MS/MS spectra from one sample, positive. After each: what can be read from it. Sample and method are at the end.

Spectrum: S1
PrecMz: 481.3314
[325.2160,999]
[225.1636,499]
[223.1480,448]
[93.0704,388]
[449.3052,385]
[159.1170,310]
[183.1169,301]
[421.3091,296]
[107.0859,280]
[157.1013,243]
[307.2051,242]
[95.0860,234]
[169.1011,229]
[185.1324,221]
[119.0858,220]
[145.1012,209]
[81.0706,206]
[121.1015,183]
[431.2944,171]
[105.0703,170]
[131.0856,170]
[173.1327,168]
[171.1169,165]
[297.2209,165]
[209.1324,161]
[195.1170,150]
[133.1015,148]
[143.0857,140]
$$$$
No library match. No confident formula. Mass differences fit CH4O to 449.3052. Low-mass fragments fit 173.1327 C13H17+, 171.1169 C13H15+, 169.1011 C13H13+, 159.1170 C12H15+, 157.1013 C12H13+, 145.1012 C11H13+, 143.0857 C11H11+, 133.1015 C10H13+, 131.0856 C10H11+, 121.1015 C9H13+, 119.0858 C9H11+, 107.0859 C8H11+, 105.0703 C8H9+, 95.0860 C7H11+, 93.0704 C7H9+, 81.0706 C6H9+. CE 27.5.

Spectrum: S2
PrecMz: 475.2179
[85.0291,999] [C4H5O2+]
[127.0392,778] [C6H7O3+]
[81.0343,455] [C5H5O+]
[69.0343,406] [C4H5O+]
[109.0289,404] [C6H5O2+]
[145.0497,353] [C6H9O4+]
[97.0290,349] [C5H5O2+]
[87.0084,337] [C3H3O3+]
[173.1329,328] [C13H17+]
[105.0187,323] [C3H5O4+]
[191.1433,307] [C13H19O+]
[159.0290,295] [C6H7O5+]
[81.0706,257] [C6H9+]
[371.1142,253]
[209.1534,245] [C13H21O2+]
[107.0860,244] [C8H11+]
[93.0705,242] [C7H9+]
[227.1640,222] [C13H23O3+]
[99.0445,212] [C5H7O2+]
[105.0703,210] [C8H9+]
[231.0501,204] [C9H11O7+]
[91.0548,197] [C7H7+]
[167.0705,192] [C9H11O3+]
[119.0858,186] [C9H11+]
[95.0862,179] [C7H11+]
[121.1014,162] [C9H13+]
[217.0493,161] [C12H9O4+]
[383.1142,157]
$$$$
Likely formula C22H34O11 ([M+H]+, ion C22H35O11+). CE 27.5.

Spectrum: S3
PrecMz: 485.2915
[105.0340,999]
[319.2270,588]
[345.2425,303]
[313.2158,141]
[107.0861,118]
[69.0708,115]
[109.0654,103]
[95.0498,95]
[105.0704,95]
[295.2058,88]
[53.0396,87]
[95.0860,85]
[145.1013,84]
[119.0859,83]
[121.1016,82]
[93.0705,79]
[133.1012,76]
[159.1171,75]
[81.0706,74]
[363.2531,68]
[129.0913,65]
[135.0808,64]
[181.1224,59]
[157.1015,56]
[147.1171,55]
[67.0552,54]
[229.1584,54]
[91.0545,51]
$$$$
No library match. Candidate ion formulas, none certain: C30H37N4O2+ 0.20; C29H41O6+ 0.10. Low-mass fragments fit 159.1171 C12H15+, 157.1015 C12H13+, 147.1171 C11H15+, 145.1013 C11H13+, 135.0808 C9H11O+, 133.1012 C10H13+, 129.0913 C7H13O2+, 121.1016 C9H13+, 119.0859 C9H11+, 109.0654 C7H9O+, 107.0861 C8H11+, 105.0704 C8H9+, 95.0860 C7H11+, 95.0498 C6H7O+, 93.0705 C7H9+, 91.0545 C7H7+, 81.0706 C6H9+. CE 27.5.

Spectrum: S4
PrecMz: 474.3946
[385.3097,999]
[95.0862,998] [C7H11+]
[109.1017,881] [C8H13+]
[367.3000,691]
[107.0860,587] [C8H11+]
[121.1015,565] [C9H13+]
[133.1014,541] [C10H13+]
[187.1485,535] [C14H19+]
[439.3573,512] [C30H47O2+ (H2O + NH3 lost)]
[119.0859,470] [C9H11+]
[81.0707,444] [C6H9+]
[159.1168,436] [C12H15+]
[93.0706,415] [C7H9+]
[145.1012,381] [C11H13+]
[245.1906,368] [C17H25O+]
[123.1174,345] [C9H15+]
[227.1793,338] [C17H23+]
[105.0703,334] [C8H9+]
[69.0708,327] [C5H9+]
[193.1592,309] [C13H21O+]
[67.0551,308] [C5H7+]
[421.3466,306] [C30H45O+ (2 H2O + NH3 lost)]
[229.1954,294] [C17H25+]
[213.1639,284] [C16H21+]
[147.1173,279] [C11H15+]
[135.1173,264] [C10H15+]
[173.1327,249] [C13H17+]
[175.1479,238] [C13H19+]
$$$$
Likely formula C30H48O3 ([M+NH4]+, ion C30H52NO3+). CE 27.5.

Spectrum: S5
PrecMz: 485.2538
[345.1854,999]
[407.2245,802]
[361.2168,785] [C25H29O2+]
[119.0860,759] [C9H11+]
[157.1015,749] [C12H13+]
[343.2052,745]
[171.1169,694] [C13H15+]
[105.0704,682] [C8H9+]
[95.0497,624] [C6H7O+]
[389.2128,600] [C26H29O3+ (C2H8O4 lost)]
[183.1171,557] [C14H15+]
[91.0547,547] [C7H7+]
[145.1013,547] [C11H13+]
[213.1279,513] [C15H17O+]
[93.0704,471] [C7H9+]
[143.0857,444] [C11H11+]
[485.2547,437] [C28H37O7+ (precursor)]
[185.0966,433] [C13H13O+]
[221.1326,423] [C17H17+]
[159.1174,413] [C12H15+]
[107.0862,410] [C8H11+]
[145.0652,399] [C10H9O+]
[79.0551,392] [C6H7+]
[169.1010,383] [C13H13+]
[131.0858,376] [C10H11+]
[173.0960,352] [C12H13O+]
[335.2011,350] [C23H27O2+]
[147.0804,343] [C10H11O+]
$$$$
Likely formula C28H36O7 ([M+H]+, ion C28H37O7+). CE 27.5.

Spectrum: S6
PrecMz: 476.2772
[304.2636,999] [C20H34NO+]
[67.0551,123] [C5H7+]
[98.0606,105] [C5H8NO+]
[81.0706,90] [C6H9+]
[95.0861,62] [C7H11+]
[79.0550,57] [C6H7+]
[93.0706,54] [C7H9+]
[55.0551,36]
[69.0707,32]
[335.2585,32]
$$$$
[M+H]+ of C23H42NO7P; probably GP-NAE 18:3, CCC=CCC=CCC=CCCCCCCCC(=O)NCCOP(=O)(O)OCC(O)CO or a near isomer. Likely class: Glycerophospholipids. CE 27.5.
Candidates for C23H42NO7P [M+H]+, with the chance of each: GP-NAE 18:3, CCC=CCC=CCC=CCCCCCCCC(=O)NCCOP(=O)(O)OCC(O)CO (0.71); none of these (0.29)

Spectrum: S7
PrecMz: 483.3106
[483.3104,999] [C30H43O5+ (precursor)]
[465.3002,700] [C30H41O4+ (H2O lost)]
[121.1014,225] [C9H13+]
[157.1014,200] [C12H13+]
[83.0499,192] [C5H7O+]
[93.0704,176] [C7H9+]
[95.0861,173] [C7H11+]
[119.0859,154] [C9H11+]
[107.0860,153] [C8H11+]
[147.0807,146] [C10H11O+]
[105.0703,142] [C8H9+]
[323.2006,135] [C22H27O2+]
[447.2883,129]
[69.0707,122] [C5H9+]
[81.0705,113] [C6H9+]
[145.1014,108] [C11H13+]
[91.0547,103] [C7H7+]
[133.1014,103] [C10H13+]
[67.0550,100] [C5H7+]
[161.0961,85] [C11H13O+]
[123.0810,78] [C8H11O+]
[109.1015,76] [C8H13+]
[137.0960,76] [C9H13O+]
[55.0552,75] [C4H7+]
[159.1169,72] [C12H15+]
[79.0551,71] [C6H7+]
[131.0855,69] [C10H11+]
[143.0858,61] [C11H11+]
$$$$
Best ion formula, uncertain: C30H43O5+. The call may need more than this one scan. CE 27.5.

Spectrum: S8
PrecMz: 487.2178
[165.0548,999] [C9H9O3+]
[221.1174,413] [C13H17O3+]
[127.0393,372] [C6H7O3+]
[109.0288,361] [C6H5O2+]
[347.1491,289]
[365.1599,279] [C19H25O7+]
[101.0238,235] [C4H5O3+]
[109.0652,207] [C7H9O+]
[97.0290,190] [C5H5O2+]
[81.0706,184] [C6H9+]
[69.0343,178] [C4H5O+]
[81.0343,169] [C5H5O+]
[239.1280,158] [C13H19O4+]
[95.0498,150] [C6H7O+]
[73.0292,146] [C3H5O2+]
[139.1120,124] [C9H15O+]
[85.0291,111] [C4H5O2+]
[137.0599,98] [C8H9O2+]
[281.1388,85] [C15H21O5+]
[55.0188,81] [C3H3O+]
[99.0447,68] [C5H7O2+]
[121.1015,64] [C9H13+]
[83.0499,55] [C5H7O+]
[227.0552,54] [C10H11O6+]
[143.0343,51] [C6H7O4+]
[67.0550,49] [C5H7+]
[79.0548,45] [C6H7+]
[109.1014,45] [C8H13+]
$$$$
Best ion formula, uncertain: C23H35O11+. CE 27.5.

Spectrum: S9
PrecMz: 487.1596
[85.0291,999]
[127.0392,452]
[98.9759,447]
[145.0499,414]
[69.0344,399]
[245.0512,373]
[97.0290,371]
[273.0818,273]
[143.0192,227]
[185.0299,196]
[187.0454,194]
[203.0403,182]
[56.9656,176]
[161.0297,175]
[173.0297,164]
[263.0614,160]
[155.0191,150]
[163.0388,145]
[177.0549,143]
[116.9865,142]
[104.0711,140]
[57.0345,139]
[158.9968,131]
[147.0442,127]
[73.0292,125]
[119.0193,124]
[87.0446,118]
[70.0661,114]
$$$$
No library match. No confident formula. Low-mass fragments fit 145.0499 C6H9O4+, 127.0392 C6H7O3+, 104.0711 C4H10NO2+, 97.0290 C5H5O2+, 87.0446 C4H7O2+, 85.0291 C4H5O2+. CE 27.5.

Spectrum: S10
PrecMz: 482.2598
[285.1696,999] [C15H25O5+]
[153.0911,323] [C9H13O2+]
[81.0342,275] [C5H5O+]
[193.1225,275] [C12H17O2+]
[199.0965,248] [C10H15O4+]
[211.1330,194] [C12H19O3+]
[85.0291,164] [C4H5O2+]
[107.0859,160] [C8H11+]
[125.0962,156] [C8H13O+]
[181.0860,149] [C10H13O3+]
[157.0861,146] [C8H13O3+]
[325.1291,134]
[81.0705,133] [C6H9+]
[91.0548,127] [C7H7+]
[95.0497,126] [C6H7O+]
[111.0808,118] [C7H11O+]
[79.0550,113] [C6H7+]
[93.0704,106] [C7H9+]
[83.0862,105] [C6H11+]
[121.1014,104] [C9H13+]
[67.0550,103] [C5H7+]
[105.0701,98] [C8H9+]
[119.0861,91] [C9H11+]
[135.0808,90] [C9H11O+]
[175.1116,87] [C12H15O+]
[267.1592,87]
[151.0396,80] [C8H7O3+]
[86.0971,78]
$$$$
Likely formula C21H36O11 ([M+NH4]+, ion C21H40NO11+). CE 27.5.

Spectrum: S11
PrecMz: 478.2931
[306.2791,999] [C20H36NO+]
[81.0706,88] [C6H9+]
[98.0605,78] [C5H8NO+]
[446.2898,71]
[69.0707,64] [C5H9+]
[67.0551,60] [C5H7+]
[95.0860,58] [C7H11+]
[55.0552,50] [C4H7+]
$$$$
[M+H]+ of C23H44NO7P; probably GP-NAE 18:2, CCCCCC=CCC=CCCCCCCCC(=O)NCCOP(=O)(O)OCC(O)CO or a near isomer. Likely class: Glycerophospholipids. CE 27.5.
Candidates for C23H44NO7P [M+H]+, with the chance of each: GP-NAE 18:2, CCCCCC=CCC=CCCCCCCCC(=O)NCCOP(=O)(O)OCC(O)CO (0.73); none of these (0.27)

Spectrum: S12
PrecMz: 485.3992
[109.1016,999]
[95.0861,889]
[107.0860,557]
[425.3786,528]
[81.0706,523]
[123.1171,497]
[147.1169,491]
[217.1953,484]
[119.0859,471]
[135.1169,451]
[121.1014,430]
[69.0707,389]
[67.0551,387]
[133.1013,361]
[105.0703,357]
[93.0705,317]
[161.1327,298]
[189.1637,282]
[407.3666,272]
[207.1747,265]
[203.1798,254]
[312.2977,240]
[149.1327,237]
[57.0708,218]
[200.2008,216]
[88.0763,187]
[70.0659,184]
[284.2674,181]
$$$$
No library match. No confident formula. Mass differences fit C2H4O2 to 425.3786. Low-mass fragments fit 161.1327 C12H17+, 149.1327 C11H17+, 147.1169 C11H15+, 135.1169 C10H15+, 133.1013 C10H13+, 123.1171 C9H15+, 121.1014 C9H13+, 119.0859 C9H11+, 109.1016 C8H13+, 107.0860 C8H11+, 105.0703 C8H9+, 95.0861 C7H11+, 93.0705 C7H9+, 88.0763 C4H10NO+, 81.0706 C6H9+. CE 27.5.

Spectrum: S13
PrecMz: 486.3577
[397.2740,999] [C26H37O3+ (C4H11NO lost)]
[81.0706,495] [C6H9+]
[109.0653,235] [C7H9O+]
[379.2635,130]
[119.0859,129] [C9H11+]
[107.0860,125] [C8H11+]
[105.0705,114] [C8H9+]
[351.2679,108]
[95.0862,106] [C7H11+]
[93.0705,103] [C7H9+]
[79.0550,101] [C6H7+]
[159.1171,101] [C12H15+]
[145.1013,96] [C11H13+]
[147.1171,95] [C11H15+]
[157.1013,90] [C12H13+]
[91.0549,85] [C7H7+]
[133.1015,85] [C10H13+]
[369.2788,77] [C25H37O2+]
[289.2159,71]
[109.1015,70] [C8H13+]
[121.1016,69] [C9H13+]
[131.0856,68] [C10H11+]
[171.1167,68] [C13H15+]
[199.1482,67] [C15H19+]
[173.1326,65] [C13H17+]
[135.0806,57] [C9H11O+]
[143.0857,57] [C11H11+]
[185.1324,55] [C14H17+]
$$$$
Best ion formula, uncertain: C30H48NO4+. CE 27.5.
Candidates for C30H44O4 [M+NH4]+, with the chance of each: C=C1C(=CC=C2CCCC3(C)C2CCC3C(C)CC2OC(=O)C(=C)C2CC)CC(O)C(C)C1O (0.10); C=C1C(=CC=C2CCCC3(C)C2CCC3C(C)CC2OC(=O)C(=C)C2CCC)CC(O)CC1O (0.08); C=C1C(=CC=C2CCCC3(C)C2CCC3C(C)CC2OC(=O)C(=C)C2C(C)C)CC(O)CC1O (0.03); none of these (0.79)

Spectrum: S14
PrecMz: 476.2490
[211.1694,999] [C13H23O2+]
[109.1015,554] [C8H13+]
[135.1167,450] [C10H15+]
[81.0706,293] [C6H9+]
[175.1483,279] [C13H19+]
[193.1588,276] [C13H21O+]
[95.0860,259] [C7H11+]
[85.0290,246] [C4H5O2+]
[119.0857,244] [C9H11+]
[107.0859,234] [C8H11+]
[133.1009,197] [C10H13+]
[69.0341,180] [C4H5O+]
[121.1015,175] [C9H13+]
[67.0549,174] [C5H7+]
[105.0705,158] [C8H9+]
[372.1163,151]
[81.0345,147] [C5H5O+]
[70.9993,144]
[97.0288,144] [C5H5O2+]
[137.0963,139] [C9H13O+]
[127.0392,130] [C6H7O3+]
[145.0494,126] [C6H9O4+]
[93.0703,123] [C7H9+]
[55.0550,119] [C4H7+]
[210.1570,119]
[123.1174,118] [C9H15+]
[69.0707,116] [C5H9+]
[109.0649,106] [C7H9O+]
$$$$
Likely formula C22H34O10 ([M+NH4]+, ion C22H38NO10+). CE 27.5.
Candidates for C22H34O10 [M+NH4]+, with the chance of each: CC1=CC(=O)CC(C)(C)C1CCC(C)OC1OC(COC(=O)CC(=O)O)C(O)C(O)C1O (0.38); none of these (0.62)

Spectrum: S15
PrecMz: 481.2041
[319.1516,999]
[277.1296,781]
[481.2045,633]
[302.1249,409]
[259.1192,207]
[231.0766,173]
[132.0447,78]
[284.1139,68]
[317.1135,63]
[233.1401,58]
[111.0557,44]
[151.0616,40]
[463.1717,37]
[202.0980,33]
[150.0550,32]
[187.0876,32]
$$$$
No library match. No confident formula. Mass differences fit C6H10O5 to 319.1516. CE 27.5.

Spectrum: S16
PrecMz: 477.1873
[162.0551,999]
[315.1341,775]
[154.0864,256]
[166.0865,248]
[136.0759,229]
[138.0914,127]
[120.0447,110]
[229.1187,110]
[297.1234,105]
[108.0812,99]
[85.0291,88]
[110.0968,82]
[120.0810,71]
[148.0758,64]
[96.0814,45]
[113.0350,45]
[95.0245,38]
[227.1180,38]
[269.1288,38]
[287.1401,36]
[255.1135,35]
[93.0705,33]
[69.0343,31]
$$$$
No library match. Candidate ion formulas, none certain: C23H29N2O9+ 0.53. If right, neutral C23H28N2O9, [M+H]+. Under C23H29N2O9+: main product ions: 315.1341 C17H19N2O4+, 297.1234 C17H17N2O3+, 229.1187 C10H17N2O4+, 166.0865 C9H12NO2+, 162.0551 C9H8NO2+, 154.0864 C8H12NO2+, 148.0758 C9H10NO+, 138.0914 C8H12NO+, 136.0759 C8H10NO+, 120.0810 C8H10N+, 120.0447 C7H6NO+, 113.0350 C4H5N2O2+, 110.0968 C7H12N+, 108.0812 C7H10N+, 96.0814 C6H10N+, 85.0291 C4H5O2+. Mass differences fit C6H10O5 to 315.1341. CE 27.5.

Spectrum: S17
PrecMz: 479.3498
[479.3499,999] [C30H48NaO3+ (precursor)]
[407.2910,39]
[81.0706,9] [C6H9+]
[95.0860,8] [C7H11+]
[141.0552,7] [C7H9O3+]
[55.0551,6] [C4H7+]
[89.0603,6]
[123.0418,6] [C5H8NaO2+]
[67.0550,5] [C5H7+]
$$$$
Likely formula C30H48O3 ([M+Na]+, ion C30H48NaO3+). CE 27.5.
Candidates for C30H48O3 [M+Na]+, with the chance of each: CC(CC(O)C1OC1(C)C)C1=C2CCC3C4(C)CCC(=O)C(C)(C)C4CCC3(C)C2(C)CC1 (0.31); niloticin, CC(CC(O)C1OC1(C)C)C1CCC2(C)C3=CCC4C(C)(C)C(=O)CCC4(C)C3CCC12C (0.08); Testosterone undecanoate, CCCCCCCCCCC(=O)OC1CCC2C3CCC4=CC(=O)CCC4(C)C3CCC12C (0.05); none of these (0.56)

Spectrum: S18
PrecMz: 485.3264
[485.3255,999] [C30H45O5+ (precursor)]
[396.2619,716]
[81.0707,503] [C6H9+]
[395.2585,496] [C26H35O3+ (C4H10O2 lost)]
[119.0860,406] [C9H11+]
[105.0704,384] [C8H9+]
[467.3174,381] [C30H43O4+ (H2O lost)]
[137.0962,362] [C9H13O+]
[95.0862,340] [C7H11+]
[107.0861,334] [C8H11+]
[93.0705,315] [C7H9+]
[133.1013,295] [C10H13+]
[145.1013,295] [C11H13+]
[109.0653,280] [C7H9O+]
[91.0548,279] [C7H7+]
[131.0860,252] [C10H11+]
[157.1014,252] [C12H13+]
[159.1170,246] [C12H15+]
[149.0964,235] [C10H13O+]
[121.1015,232] [C9H13+]
[171.1171,219] [C13H15+]
[67.0551,201] [C5H7+]
[121.0653,198] [C8H9O+]
[79.0550,190] [C6H7+]
[109.1017,189] [C8H13+]
[215.1433,184] [C15H19O+]
[135.0807,174] [C9H11O+]
[143.0857,174] [C11H11+]
$$$$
The ion is C30H45O5+. CE 27.5.

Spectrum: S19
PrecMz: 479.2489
[317.0656,999]
[177.1639,746] [C13H21+]
[195.1745,430] [C13H23O+]
[85.0291,352] [C4H5O2+]
[95.0861,316] [C7H11+]
[121.1015,299] [C9H13+]
[107.0860,210] [C8H11+]
[105.0186,208] [C3H5O4+]
[213.1850,186] [C13H25O2+]
[127.0391,179] [C6H7O3+]
[93.0704,165] [C7H9+]
[81.0706,154] [C6H9+]
[87.0083,130] [C3H3O3+]
[69.0343,126] [C4H5O+]
[109.1016,120] [C8H13+]
[81.0342,116] [C5H5O+]
[302.0417,114]
[135.1170,99] [C10H15+]
[83.0862,81] [C6H11+]
[97.0289,79] [C5H5O2+]
[69.0707,73] [C5H9+]
[153.0182,73] [C7H5O4+]
[55.0551,71] [C4H7+]
[231.0500,69] [C9H11O7+]
[97.1019,66] [C7H13+]
[109.0289,65] [C6H5O2+]
[67.0551,62] [C5H7+]
[85.0655,60] [C5H9O+]
$$$$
Likely formula C22H38O11 ([M+H]+, ion C22H39O11+). CE 27.5.

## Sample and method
Species named by the depositors: Melia azedarach
Acquired on: Q Exactive
Study: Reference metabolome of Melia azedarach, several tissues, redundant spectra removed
